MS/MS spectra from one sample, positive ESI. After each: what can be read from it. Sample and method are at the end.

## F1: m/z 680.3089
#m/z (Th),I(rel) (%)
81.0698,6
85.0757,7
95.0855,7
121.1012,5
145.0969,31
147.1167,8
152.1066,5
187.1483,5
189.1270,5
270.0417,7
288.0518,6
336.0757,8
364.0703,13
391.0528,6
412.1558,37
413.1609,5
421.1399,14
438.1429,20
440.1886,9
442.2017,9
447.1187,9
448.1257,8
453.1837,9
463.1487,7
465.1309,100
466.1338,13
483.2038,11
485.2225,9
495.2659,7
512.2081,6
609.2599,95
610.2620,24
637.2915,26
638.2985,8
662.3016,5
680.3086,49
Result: Small ions: 152.1066 C9H14NO+, 147.1167 C11H15+, 145.0969 C6H13N2O2+, 95.0855 C7H11+, 85.0757 C4H9N2+, 81.0698 C6H9+. No formula scored well. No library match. Eluted at 9.8 min.

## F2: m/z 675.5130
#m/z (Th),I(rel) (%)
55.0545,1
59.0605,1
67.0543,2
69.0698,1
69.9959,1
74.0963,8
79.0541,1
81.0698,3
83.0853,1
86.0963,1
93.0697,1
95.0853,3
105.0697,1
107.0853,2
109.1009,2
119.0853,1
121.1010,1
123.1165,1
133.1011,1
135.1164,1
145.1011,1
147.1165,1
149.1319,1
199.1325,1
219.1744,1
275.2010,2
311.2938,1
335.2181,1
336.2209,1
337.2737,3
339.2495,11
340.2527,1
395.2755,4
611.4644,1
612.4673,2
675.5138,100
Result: Small ions: 149.1319 C11H17+, 147.1165 C11H15+, 145.1011 C11H13+, 135.1164 C10H15+, 133.1011 C10H13+, 123.1165 C9H15+, 119.0853 C9H11+, 109.1009 C8H13+, 107.0853 C8H11+, 105.0697 C8H9+, 95.0853 C7H11+, 93.0697 C7H9+, 86.0963 C5H12N+, 83.0853 C6H11+, 81.0698 C6H9+, 79.0541 C6H7+, 74.0963 C4H12N+, 69.0698 C5H9+, 67.0543 C5H7+, 59.0605 C2H7N2+, 55.0545 C4H7+. Tentative formulas, best first: C36H71N2O9+ (88% of fragment height). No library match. Eluted at 9.8 min.

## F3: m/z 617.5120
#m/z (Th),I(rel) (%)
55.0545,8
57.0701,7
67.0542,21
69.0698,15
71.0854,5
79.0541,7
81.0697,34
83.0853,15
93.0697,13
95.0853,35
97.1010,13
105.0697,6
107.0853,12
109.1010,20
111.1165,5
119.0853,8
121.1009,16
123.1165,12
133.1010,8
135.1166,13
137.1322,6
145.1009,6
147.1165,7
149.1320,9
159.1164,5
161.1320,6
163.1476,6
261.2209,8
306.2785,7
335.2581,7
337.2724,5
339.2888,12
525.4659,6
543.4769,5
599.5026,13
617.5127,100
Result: Tentative composition C39H69O5+. Confidence 0.70. Eluted at 9.8 min.
Annotated peaks: m/z 55.0545 C4H7+; m/z 57.0701 C4H9+; m/z 67.0542 C5H7+; m/z 69.0698 C5H9+; m/z 71.0854 C5H11+; m/z 79.0541 C6H7+; m/z 81.0697 C6H9+; m/z 83.0853 C6H11+; m/z 93.0697 C7H9+; m/z 95.0853 C7H11+; m/z 97.1010 C7H13+; m/z 105.0697 C8H9+; m/z 107.0853 C8H11+; m/z 109.1010 C8H13+; m/z 111.1165 C8H15+; m/z 119.0853 C9H11+; m/z 123.1165 C9H15+; m/z 133.1010 C10H13+; m/z 135.1166 C10H15+; m/z 137.1322 C10H17+; m/z 145.1009 C11H13+; m/z 147.1165 C11H15+; m/z 149.1320 C11H17+; m/z 159.1164 C12H15+; m/z 161.1320 C12H17+; m/z 163.1476 C12H19+; m/z 261.2209 C18H29O+; m/z 335.2581 C21H35O3+; m/z 337.2724 C21H37O3+; m/z 339.2888 C21H39O3+; m/z 525.4659 C36H61O2+; m/z 543.4769 C36H63O3+; m/z 599.5026 C39H67O4+; m/z 617.5127 precursor

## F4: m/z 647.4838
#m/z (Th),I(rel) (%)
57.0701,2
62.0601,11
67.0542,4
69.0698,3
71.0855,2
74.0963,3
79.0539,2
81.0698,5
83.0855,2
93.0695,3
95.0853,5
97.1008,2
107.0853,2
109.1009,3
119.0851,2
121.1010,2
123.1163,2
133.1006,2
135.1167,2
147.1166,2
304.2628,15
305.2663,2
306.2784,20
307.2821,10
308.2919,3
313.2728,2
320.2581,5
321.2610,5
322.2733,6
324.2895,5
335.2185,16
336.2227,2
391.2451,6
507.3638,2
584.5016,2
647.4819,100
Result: Tentative composition C37H68NaO7+. A better scan would help confirm this. Eluted at 9.8 min.

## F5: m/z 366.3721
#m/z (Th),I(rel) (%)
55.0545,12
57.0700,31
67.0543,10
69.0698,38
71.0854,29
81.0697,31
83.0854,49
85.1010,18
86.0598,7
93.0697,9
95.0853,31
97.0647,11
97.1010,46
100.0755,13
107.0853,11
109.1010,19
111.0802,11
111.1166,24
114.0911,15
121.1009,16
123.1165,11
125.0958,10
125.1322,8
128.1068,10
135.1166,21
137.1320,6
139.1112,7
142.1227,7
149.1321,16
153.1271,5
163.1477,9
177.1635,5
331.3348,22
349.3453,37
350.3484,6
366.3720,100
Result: C24H48NO+; most likely C24H47NO as [M+H]+. No structure assigned. Likely class: Fatty Acyls. Confidence 0.95. Eluted at 9.8 min.
Annotated peaks: m/z 55.0545 C4H7+; m/z 57.0700 C4H9+; m/z 67.0543 C5H7+; m/z 69.0698 C5H9+; m/z 71.0854 C5H11+; m/z 81.0697 C6H9+; m/z 83.0854 C6H11+; m/z 85.1010 C6H13+; m/z 86.0598 C4H8NO+; m/z 93.0697 C7H9+; m/z 95.0853 C7H11+; m/z 97.0647 C6H9O+; m/z 97.1010 C7H13+; m/z 100.0755 C5H10NO+; m/z 107.0853 C8H11+; m/z 109.1010 C8H13+; m/z 111.0802 C7H11O+; m/z 111.1166 C8H15+; m/z 114.0911 C6H12NO+; m/z 123.1165 C9H15+; m/z 125.0958 C8H13O+; m/z 125.1322 C9H17+; m/z 128.1068 C7H14NO+; m/z 135.1166 C10H15+; m/z 137.1320 C10H17+; m/z 139.1112 C9H15O+; m/z 142.1227 C8H16NO+; m/z 149.1321 C11H17+; m/z 153.1271 C10H17O+; m/z 163.1477 C12H19+; m/z 177.1635 C13H21+; m/z 331.3348 C24H43+; m/z 349.3453 C24H45O+; m/z 366.3720 precursor

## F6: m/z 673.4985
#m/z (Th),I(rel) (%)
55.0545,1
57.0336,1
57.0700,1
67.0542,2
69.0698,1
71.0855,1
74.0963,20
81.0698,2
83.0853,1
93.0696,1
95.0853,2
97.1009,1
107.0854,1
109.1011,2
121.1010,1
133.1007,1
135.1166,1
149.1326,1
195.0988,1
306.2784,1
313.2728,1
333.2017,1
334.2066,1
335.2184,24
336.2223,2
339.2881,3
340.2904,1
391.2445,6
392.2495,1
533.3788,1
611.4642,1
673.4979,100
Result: Tentative composition C39H70NaO7+. Eluted at 9.8 min.
Annotated peaks: m/z 57.0700 C4H9+; m/z 67.0542 C5H7+; m/z 69.0698 C5H9+; m/z 81.0698 C6H9+; m/z 83.0853 C6H11+; m/z 95.0853 C7H11+; m/z 97.1009 C7H13+; m/z 109.1011 C8H13+; m/z 335.2184 C18H32NaO4+; m/z 339.2881 C21H39O3+; m/z 391.2445 C21H36NaO5+; m/z 673.4979 precursor

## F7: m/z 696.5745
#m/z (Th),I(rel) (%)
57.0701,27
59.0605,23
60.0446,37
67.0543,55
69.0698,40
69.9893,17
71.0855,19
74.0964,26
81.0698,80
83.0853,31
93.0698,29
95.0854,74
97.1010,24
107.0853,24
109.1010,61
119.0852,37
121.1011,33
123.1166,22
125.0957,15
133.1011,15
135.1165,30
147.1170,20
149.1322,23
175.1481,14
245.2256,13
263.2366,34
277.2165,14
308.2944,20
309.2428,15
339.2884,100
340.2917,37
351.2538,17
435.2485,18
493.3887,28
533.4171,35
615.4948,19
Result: Small ions: 149.1322 C11H17+, 147.1170 C11H15+, 135.1165 C10H15+, 133.1011 C10H13+, 125.0957 C8H13O+, 123.1166 C9H15+, 119.0852 C9H11+, 109.1010 C8H13+, 107.0853 C8H11+, 97.1010 C7H13+, 95.0854 C7H11+, 93.0698 C7H9+, 83.0853 C6H11+, 81.0698 C6H9+, 74.0964 C4H12N+, 71.0855 C5H11+, 69.0698 C5H9+, 67.0543 C5H7+, 60.0446 C2H6NO+, 59.0605 C2H7N2+, 57.0701 C4H9+. Tentative formulas, best first: C41H78NO7+ (91% of fragment height). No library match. Eluted at 9.8 min.

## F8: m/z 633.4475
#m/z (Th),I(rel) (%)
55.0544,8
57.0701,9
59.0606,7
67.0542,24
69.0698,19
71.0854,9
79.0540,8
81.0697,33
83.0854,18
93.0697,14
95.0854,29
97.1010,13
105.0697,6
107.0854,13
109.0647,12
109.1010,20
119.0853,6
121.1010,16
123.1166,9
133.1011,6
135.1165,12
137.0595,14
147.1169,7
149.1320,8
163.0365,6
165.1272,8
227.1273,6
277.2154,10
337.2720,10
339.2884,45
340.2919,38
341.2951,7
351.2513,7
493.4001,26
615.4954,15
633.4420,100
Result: Small ions: 165.1272 C11H17O+, 149.1320 C11H17+, 147.1169 C11H15+, 135.1165 C10H15+, 133.1011 C10H13+, 123.1166 C9H15+, 119.0853 C9H11+, 109.1010 C8H13+, 109.0647 C7H9O+, 107.0854 C8H11+, 105.0697 C8H9+, 97.1010 C7H13+, 95.0854 C7H11+, 93.0697 C7H9+, 83.0854 C6H11+, 81.0697 C6H9+, 79.0540 C6H7+, 71.0854 C5H11+, 69.0698 C5H9+, 67.0542 C5H7+, 59.0606 C2H7N2+, 57.0701 C4H9+, 55.0544 C4H7+. No formula scored well. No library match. Eluted at 9.8 min.

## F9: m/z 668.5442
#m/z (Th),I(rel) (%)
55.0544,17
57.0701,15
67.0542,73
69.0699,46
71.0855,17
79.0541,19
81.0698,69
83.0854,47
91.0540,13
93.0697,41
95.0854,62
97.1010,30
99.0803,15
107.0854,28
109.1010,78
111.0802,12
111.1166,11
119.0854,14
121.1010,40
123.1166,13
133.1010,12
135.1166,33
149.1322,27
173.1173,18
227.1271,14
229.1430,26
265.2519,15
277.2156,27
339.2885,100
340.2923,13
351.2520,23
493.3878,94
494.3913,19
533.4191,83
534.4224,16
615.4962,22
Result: Tentative composition C39H74NO7+. Eluted at 9.8 min.
Annotated peaks: m/z 55.0544 C4H7+; m/z 57.0701 C4H9+; m/z 67.0542 C5H7+; m/z 69.0699 C5H9+; m/z 71.0855 C5H11+; m/z 79.0541 C6H7+; m/z 81.0698 C6H9+; m/z 83.0854 C6H11+; m/z 91.0540 C7H7+; m/z 93.0697 C7H9+; m/z 95.0854 C7H11+; m/z 97.1010 C7H13+; m/z 99.0803 C6H11O+; m/z 107.0854 C8H11+; m/z 109.1010 C8H13+; m/z 111.0802 C7H11O+; m/z 111.1166 C8H15+; m/z 119.0854 C9H11+; m/z 123.1166 C9H15+; m/z 133.1010 C10H13+; m/z 135.1166 C10H15+; m/z 149.1322 C11H17+; m/z 173.1173 C9H17O3+; m/z 227.1271 C12H19O4+; m/z 229.1430 C12H21O4+; m/z 265.2519 C18H33O+; m/z 277.2156 C18H29O2+; m/z 339.2885 C21H39O3+; m/z 351.2520 C21H35O4+; m/z 493.3878 C30H53O5+; m/z 615.4962 C39H67O5+

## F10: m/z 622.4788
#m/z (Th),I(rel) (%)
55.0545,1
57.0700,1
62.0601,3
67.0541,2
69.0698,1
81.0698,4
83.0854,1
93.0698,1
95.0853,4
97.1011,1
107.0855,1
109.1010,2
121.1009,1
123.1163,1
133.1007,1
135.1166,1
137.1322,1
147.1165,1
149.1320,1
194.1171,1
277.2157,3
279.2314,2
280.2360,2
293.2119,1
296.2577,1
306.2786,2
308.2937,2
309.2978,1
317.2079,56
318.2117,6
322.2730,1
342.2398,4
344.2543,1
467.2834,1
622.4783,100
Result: Small ions: 95.0853 C7H11+, 81.0698 C6H9+, 62.0601 C2H8NO+. No formula scored well. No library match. Eluted at 9.8 min.

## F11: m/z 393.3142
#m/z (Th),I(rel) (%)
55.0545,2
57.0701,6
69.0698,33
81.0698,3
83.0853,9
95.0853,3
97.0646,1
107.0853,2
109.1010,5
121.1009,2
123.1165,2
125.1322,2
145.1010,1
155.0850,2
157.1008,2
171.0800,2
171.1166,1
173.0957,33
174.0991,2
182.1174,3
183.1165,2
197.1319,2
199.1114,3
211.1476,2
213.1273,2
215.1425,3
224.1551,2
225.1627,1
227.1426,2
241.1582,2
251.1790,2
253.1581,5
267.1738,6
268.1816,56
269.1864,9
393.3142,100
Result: Tentatively Ergosta-4,6,8(14),22-tetraen-3-one, CC(C)C(C)C=CC(C)C1CCC2=C3C=CC4=CC(=O)CCC4(C)C3CCC21C (C28H40O, [M+H]+). Confidence 0.67. Eluted at 9.9 min.
Annotated peaks: m/z 57.0701 C4H9+; m/z 69.0698 C5H9+; m/z 81.0698 C6H9+; m/z 83.0853 C6H11+; m/z 95.0853 C7H11+; m/z 109.1010 C8H13+; m/z 125.1322 C9H17+; m/z 173.0957 C12H13O+; m/z 199.1114 C14H15O+; m/z 211.1476 C16H19+; m/z 213.1273 C15H17O+; m/z 215.1425 C15H19O+; m/z 241.1582 C17H21O+; m/z 253.1581 C18H21O+; m/z 267.1738 C19H23O+; m/z 268.1816 C19H24O+•; m/z 393.3142 precursor
Chance of each structure for C28H40O [M+H]+: Ergosta-4,6,8(14),22-tetraen-3-one, CC(C)C(C)C=CC(C)C1CCC2=C3C=CC4=CC(=O)CCC4(C)C3CCC21C 67%; not listed 33%

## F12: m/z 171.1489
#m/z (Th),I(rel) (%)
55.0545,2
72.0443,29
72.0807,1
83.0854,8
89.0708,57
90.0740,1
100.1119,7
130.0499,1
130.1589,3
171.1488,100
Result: Tentatively 3-Cyclohexyl-1,1-dimethylurea, CN(C)C(=O)NC1CCCCC1 (C9H18N2O, [M+H]+). Confidence 0.53. Eluted at 9.9 min.
Annotated peaks: m/z 72.0443 C3H6NO+; m/z 83.0854 C6H11+; m/z 89.0708 C3H9N2O+; m/z 100.1119 C6H14N+; m/z 171.1488 precursor
Chance of each structure for C9H18N2O [M+H]+: 3-Cyclohexyl-1,1-dimethylurea, CN(C)C(=O)NC1CCCCC1 53%; not listed 47%

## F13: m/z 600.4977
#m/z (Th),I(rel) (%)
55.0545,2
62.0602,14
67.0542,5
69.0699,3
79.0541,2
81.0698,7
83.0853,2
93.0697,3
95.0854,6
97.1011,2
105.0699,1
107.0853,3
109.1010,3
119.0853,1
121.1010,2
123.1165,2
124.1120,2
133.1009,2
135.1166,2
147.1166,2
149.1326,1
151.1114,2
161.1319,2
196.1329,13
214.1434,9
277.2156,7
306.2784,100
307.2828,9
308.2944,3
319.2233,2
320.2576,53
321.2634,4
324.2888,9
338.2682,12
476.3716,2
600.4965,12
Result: Tentative formulas, best first: C38H66NO4+ (92% of fragment height). Assuming C38H66NO4+: fragment formulas: 338.2682 C20H36NO3+, 324.2888 C20H38NO2+, 320.2576 C20H34NO2+, 306.2784 C20H36NO+, 277.2156 C18H29O2+, 214.1434 C11H20NO3+, 196.1329 C11H18NO2+, 95.0854 C7H11+, 81.0698 C6H9+, 67.0542 C5H7+. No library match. Eluted at 9.9 min.

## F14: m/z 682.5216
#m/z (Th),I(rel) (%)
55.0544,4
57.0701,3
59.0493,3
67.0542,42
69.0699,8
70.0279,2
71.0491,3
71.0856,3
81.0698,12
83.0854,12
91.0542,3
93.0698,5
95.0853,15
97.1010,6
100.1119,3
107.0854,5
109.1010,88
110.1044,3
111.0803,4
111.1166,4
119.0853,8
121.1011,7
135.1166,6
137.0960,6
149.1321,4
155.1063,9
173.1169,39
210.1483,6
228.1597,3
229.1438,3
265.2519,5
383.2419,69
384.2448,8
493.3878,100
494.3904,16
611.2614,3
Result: Tentative composition C39H72NO8+. Eluted at 9.9 min.
Annotated peaks: m/z 55.0544 C4H7+; m/z 67.0542 C5H7+; m/z 69.0699 C5H9+; m/z 81.0698 C6H9+; m/z 83.0854 C6H11+; m/z 93.0698 C7H9+; m/z 95.0853 C7H11+; m/z 97.1010 C7H13+; m/z 107.0854 C8H11+; m/z 109.1010 C8H13+; m/z 111.0803 C7H11O+; m/z 111.1166 C8H15+; m/z 119.0853 C9H11+; m/z 135.1166 C10H15+; m/z 137.0960 C9H13O+; m/z 155.1063 C9H15O2+; m/z 173.1169 C9H17O3+; m/z 210.1483 C12H20NO2+; m/z 265.2519 C18H33O+; m/z 383.2419 C21H35O6+; m/z 493.3878 C30H53O5+

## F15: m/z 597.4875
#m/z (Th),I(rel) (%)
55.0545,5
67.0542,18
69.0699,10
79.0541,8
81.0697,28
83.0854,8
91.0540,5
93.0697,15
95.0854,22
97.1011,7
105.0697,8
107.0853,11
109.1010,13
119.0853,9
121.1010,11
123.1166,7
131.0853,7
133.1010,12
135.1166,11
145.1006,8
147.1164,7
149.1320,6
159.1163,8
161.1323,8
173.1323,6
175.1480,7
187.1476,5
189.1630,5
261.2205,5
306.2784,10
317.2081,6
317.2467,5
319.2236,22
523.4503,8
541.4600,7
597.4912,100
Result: Small ions: 173.1323 C13H17+, 161.1323 C12H17+, 159.1163 C12H15+, 149.1320 C11H17+, 147.1164 C11H15+, 145.1006 C11H13+, 135.1166 C10H15+, 133.1010 C10H13+, 131.0853 C10H11+, 123.1166 C9H15+, 119.0853 C9H11+, 109.1010 C8H13+, 107.0853 C8H11+, 105.0697 C8H9+, 97.1011 C7H13+, 95.0854 C7H11+, 93.0697 C7H9+, 91.0540 C7H7+, 83.0854 C6H11+, 81.0697 C6H9+, 79.0541 C6H7+, 69.0699 C5H9+, 67.0542 C5H7+, 55.0545 C4H7+. Often a marker: 91.0540 (benzyl or tropylium); isomers are possible. No formula scored well. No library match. Eluted at 9.9 min.

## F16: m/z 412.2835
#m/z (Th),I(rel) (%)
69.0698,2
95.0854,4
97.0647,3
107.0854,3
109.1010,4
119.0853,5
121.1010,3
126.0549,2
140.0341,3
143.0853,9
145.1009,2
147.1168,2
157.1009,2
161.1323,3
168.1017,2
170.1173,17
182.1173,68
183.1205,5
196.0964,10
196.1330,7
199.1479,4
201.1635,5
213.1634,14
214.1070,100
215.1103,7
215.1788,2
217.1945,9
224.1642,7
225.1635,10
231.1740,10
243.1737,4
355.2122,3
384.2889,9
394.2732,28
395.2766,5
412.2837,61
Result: Composition C26H38NO3+; not identified further. Likely class: Prenol lipids. Confidence 0.99. Eluted at 9.9 min.
Annotated peaks: m/z 119.0853 C9H11+; m/z 143.0853 C11H11+; m/z 170.1173 C9H16NO2+; m/z 182.1173 C10H16NO2+; m/z 196.0964 C10H14NO3+; m/z 196.1330 C11H18NO2+; m/z 201.1635 C15H21+; m/z 213.1634 C16H21+; m/z 217.1945 C16H25+; m/z 224.1642 C13H22NO2+; m/z 225.1635 C17H21+; m/z 231.1740 C16H23O+; m/z 243.1737 C17H23O+; m/z 384.2889 C25H38NO2+; m/z 394.2732 C26H36NO2+; m/z 412.2837 precursor

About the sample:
Source: Alternaria
Mass spectrometer: Q Exactive
Study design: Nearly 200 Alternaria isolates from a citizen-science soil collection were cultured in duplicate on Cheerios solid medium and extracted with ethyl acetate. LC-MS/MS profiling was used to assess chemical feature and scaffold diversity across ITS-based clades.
Run details: method: C18 reverse phase, positive ESI, Q Exactive; time: 3 weeks; extract: ethyl acetate; material: fungal culture extract
Data set: Chemical and Genetic Fungal Diversity
MassIVE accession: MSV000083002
